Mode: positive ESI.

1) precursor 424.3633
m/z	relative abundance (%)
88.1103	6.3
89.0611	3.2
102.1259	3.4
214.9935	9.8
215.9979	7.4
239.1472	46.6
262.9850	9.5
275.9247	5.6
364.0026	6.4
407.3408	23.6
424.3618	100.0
Ion formula probably C22H50NO6+. This spectrum alone may not be enough to confirm it. Eluted at 0.1 min.

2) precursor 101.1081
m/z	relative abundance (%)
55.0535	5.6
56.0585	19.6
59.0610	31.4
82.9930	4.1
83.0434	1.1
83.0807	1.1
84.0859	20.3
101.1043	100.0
Losses from the precursor: C3H6 to 59.0610. Fragments with one fitting formula: 59.0610 C2H7N2+, 55.0535 C4H7+. No formula scored well. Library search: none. Eluted at 0.1 min.

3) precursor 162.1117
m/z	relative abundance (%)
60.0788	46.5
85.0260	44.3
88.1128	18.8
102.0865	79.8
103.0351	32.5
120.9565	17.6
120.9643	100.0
Losses from the precursor: C2H2O3 to 88.1128. Fragments with one fitting formula: 88.1128 C5H14N+. No formula scored well. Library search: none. Eluted at 0.3 min.

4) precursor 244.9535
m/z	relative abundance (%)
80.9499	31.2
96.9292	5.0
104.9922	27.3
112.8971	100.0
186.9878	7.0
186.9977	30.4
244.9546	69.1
Reads as inorganic or metal-containing ion. (p = 0.80). Eluted at 0.4 min.

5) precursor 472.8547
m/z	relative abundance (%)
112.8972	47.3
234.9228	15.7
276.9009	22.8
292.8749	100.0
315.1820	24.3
Reads as inorganic or metal-containing ion. (p = 0.65). Eluted at 0.4 min.

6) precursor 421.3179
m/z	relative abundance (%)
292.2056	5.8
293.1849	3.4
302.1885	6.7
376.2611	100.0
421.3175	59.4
Losses from the precursor: C2H7N to 376.2611. Formula candidates: C23H41N4O3+ (70% of fragment height). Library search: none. Eluted at 0.5 min.

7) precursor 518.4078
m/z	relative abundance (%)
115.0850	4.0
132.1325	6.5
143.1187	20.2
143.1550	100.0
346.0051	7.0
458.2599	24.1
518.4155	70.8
Fragments with one fitting formula: 143.1550 C8H19N2+, 143.1187 C7H15N2O+. No formula scored well. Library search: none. Eluted at 0.6 min.

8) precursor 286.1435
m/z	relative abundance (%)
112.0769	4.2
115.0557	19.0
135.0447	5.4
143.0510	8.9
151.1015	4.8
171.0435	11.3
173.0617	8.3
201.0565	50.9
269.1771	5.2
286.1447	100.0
Ion formula probably C17H20NO3+. This spectrum alone may not be enough to confirm it. Eluted at 0.7 min.

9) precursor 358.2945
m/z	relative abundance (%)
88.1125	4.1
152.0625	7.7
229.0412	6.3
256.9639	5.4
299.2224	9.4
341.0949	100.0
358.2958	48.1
Composition C20H40NO4+; not identified further. Much of the strong signal is not assigned to this ion. Eluted at 0.8 min.

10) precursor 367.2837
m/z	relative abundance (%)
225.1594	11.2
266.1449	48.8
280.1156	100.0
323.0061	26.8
Ion formula probably C22H39O4+. Eluted at 0.9 min.

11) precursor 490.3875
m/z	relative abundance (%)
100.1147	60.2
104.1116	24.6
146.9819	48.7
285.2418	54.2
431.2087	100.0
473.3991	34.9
Ion formula probably C30H52NO4+. Eluted at 0.9 min.

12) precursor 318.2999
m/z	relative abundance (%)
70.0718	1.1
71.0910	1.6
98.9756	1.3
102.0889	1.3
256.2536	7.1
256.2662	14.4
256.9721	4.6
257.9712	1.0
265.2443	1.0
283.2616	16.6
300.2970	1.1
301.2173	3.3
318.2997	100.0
Ion formula probably C18H40NO3+. This scan alone may not settle the call. Eluted at 1.0 min.

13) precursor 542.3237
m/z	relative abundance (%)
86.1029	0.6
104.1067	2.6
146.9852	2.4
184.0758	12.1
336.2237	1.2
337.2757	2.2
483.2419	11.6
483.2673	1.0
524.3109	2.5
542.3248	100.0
Ion formula probably C28H49NO7P+. Class: Glycerophospholipids. (p = 0.57). Eluted at 1.1 min.
Assigned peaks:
  542.3248 C28H49NO7P+ (precursor)
  337.2757 C21H37O3+
  184.0758 C12H10NO+
  146.9852 C4H4O4P+
  104.1067 C5H14NO+

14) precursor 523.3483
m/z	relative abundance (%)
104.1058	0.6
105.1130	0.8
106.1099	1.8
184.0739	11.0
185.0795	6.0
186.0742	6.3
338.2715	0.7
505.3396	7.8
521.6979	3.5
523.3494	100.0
Losses from the precursor: H2O to 505.3396. Fragments with one fitting formula: 105.1130 C3H13N4+. No formula scored well. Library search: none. Eluted at 1.3 min.

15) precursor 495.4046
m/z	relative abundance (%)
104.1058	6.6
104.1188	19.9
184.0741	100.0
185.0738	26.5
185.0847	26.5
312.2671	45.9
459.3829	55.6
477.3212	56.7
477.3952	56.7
Losses from the precursor: H2O to 477.3952, 2 H2O to 459.3829. Fragments with one fitting formula: 104.1188 C4H14N3+. No formula scored well. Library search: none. Eluted at 1.4 min.

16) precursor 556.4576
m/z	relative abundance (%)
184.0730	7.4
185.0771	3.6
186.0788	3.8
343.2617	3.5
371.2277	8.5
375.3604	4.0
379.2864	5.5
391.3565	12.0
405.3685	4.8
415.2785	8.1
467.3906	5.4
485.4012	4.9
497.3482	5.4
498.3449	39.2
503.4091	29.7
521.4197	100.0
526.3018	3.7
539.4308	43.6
Ion formula probably C32H62NO6+. (p = 0.59). Eluted at 1.5 min.
Possible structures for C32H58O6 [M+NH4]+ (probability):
  13,20-dioxodotriacontanedioic acid, O=C(O)CCCCCCCCCCCC(=O)CCCCCCC(=O)CCCCCCCCCCCC(=O)O 34%
  none of these 66%
Assigned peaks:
  539.4308 C32H59O6+ (loss of NH3)
  521.4197 C32H57O5+ (loss of H2O + NH3)
  503.4091 C32H55O4+ (loss of 2 H2O + NH3)
  485.4012 C32H53O3+ (loss of H9NO3)
  467.3906 C32H51O2+ (loss of H11NO4)
  391.3565 C26H47O2+

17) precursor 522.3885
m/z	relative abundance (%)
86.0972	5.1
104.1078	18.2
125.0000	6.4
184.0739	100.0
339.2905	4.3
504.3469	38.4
Fragments with one fitting formula: 104.1078 C5H14NO+, 86.0972 C5H12N+. No formula scored well. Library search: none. Eluted at 1.7 min.

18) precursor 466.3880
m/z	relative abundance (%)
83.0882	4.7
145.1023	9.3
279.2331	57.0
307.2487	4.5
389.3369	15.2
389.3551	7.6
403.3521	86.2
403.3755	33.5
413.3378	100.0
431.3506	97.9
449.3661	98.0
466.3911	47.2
Ion formula probably C28H52NO4+. This spectrum alone may not be enough to confirm it. (p = 0.60). Eluted at 2.0 min.
Assigned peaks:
  466.3911 C28H52NO4+ (precursor)
  449.3661 C28H49O4+ (loss of NH3)
  431.3506 C28H47O3+ (loss of H2O + NH3)
  279.2331 C18H31O2+
  145.1023 C11H13+

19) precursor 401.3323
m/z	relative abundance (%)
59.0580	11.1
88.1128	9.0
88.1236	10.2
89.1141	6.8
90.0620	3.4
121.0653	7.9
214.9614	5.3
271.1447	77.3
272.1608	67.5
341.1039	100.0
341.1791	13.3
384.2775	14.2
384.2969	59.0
Fragments with one fitting formula: 121.0653 C8H9O+, 88.1128 C5H14N+. No formula scored well. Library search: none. Eluted at 2.1 min.

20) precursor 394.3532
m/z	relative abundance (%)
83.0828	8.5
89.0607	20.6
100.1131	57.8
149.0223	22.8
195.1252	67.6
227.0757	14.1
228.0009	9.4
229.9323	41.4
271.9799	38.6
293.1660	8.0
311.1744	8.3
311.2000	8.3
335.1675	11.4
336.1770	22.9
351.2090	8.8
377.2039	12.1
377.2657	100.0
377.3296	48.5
Fragments with one fitting formula: 100.1131 C6H14N+, 89.0607 C4H9O2+. No formula scored well. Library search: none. Eluted at 2.6 min.

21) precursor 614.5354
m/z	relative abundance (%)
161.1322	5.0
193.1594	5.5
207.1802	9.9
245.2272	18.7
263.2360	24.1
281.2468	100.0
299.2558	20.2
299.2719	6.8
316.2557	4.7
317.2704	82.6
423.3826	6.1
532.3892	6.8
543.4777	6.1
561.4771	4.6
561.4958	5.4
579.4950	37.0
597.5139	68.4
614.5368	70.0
Likely formula C36H68O6 ([M+NH4]+, ion C36H72NO6+). (p = 0.89). Eluted at 2.8 min.
Assigned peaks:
  614.5368 C36H72NO6+ (precursor)
  597.5139 C36H69O6+ (loss of NH3)
  543.4777 C36H63O3+ (loss of H9NO3)
  423.3826 C27H51O3+
  317.2704 C18H37O4+
  281.2468 C18H33O2+
  245.2272 C18H29+
  193.1594 C13H21O+
  161.1322 C12H17+

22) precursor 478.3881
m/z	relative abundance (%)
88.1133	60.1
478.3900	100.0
Ion formula probably C29H52NO4+. (p = 0.89). Eluted at 3.3 min.
Assigned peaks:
  478.3900 C29H52NO4+ (precursor)
  88.1133 C5H14N+

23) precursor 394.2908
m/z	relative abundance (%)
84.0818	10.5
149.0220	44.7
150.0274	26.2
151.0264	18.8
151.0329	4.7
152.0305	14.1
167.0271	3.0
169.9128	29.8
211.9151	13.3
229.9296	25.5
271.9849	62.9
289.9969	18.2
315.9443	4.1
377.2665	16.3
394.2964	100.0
Losses from the precursor: NH3 to 377.2665. Fragments with one fitting formula: 84.0818 C5H10N+. No formula scored well. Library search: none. Eluted at 3.4 min.

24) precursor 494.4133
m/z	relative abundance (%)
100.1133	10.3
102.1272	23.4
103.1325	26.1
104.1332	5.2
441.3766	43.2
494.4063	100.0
Fragments with one fitting formula: 102.1272 C6H16N+, 100.1133 C6H14N+. No formula scored well. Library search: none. Eluted at 3.5 min.

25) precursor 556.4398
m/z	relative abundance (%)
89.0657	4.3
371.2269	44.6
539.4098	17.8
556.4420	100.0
Tentatively Octaethylene glycol monododecyl ether, CCCCCCCCCCCCOCCOCCOCCOCCOCCOCCOCCOCCO or a related isomer (C28H58O9, [M+NH4]+). Class: Organooxygen compounds. (p = 0.51). Eluted at 3.5 min.
Possible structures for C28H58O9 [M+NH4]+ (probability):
  Octaethylene glycol monododecyl ether, CCCCCCCCCCCCOCCOCCOCCOCCOCCOCCOCCOCCO 39%
  none of these 61%
Assigned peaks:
  556.4420 C28H62NO9+ (precursor)
  371.2269 C16H35O9+

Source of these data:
Method: QTOF positive mode
Run type: pooled QC
Study: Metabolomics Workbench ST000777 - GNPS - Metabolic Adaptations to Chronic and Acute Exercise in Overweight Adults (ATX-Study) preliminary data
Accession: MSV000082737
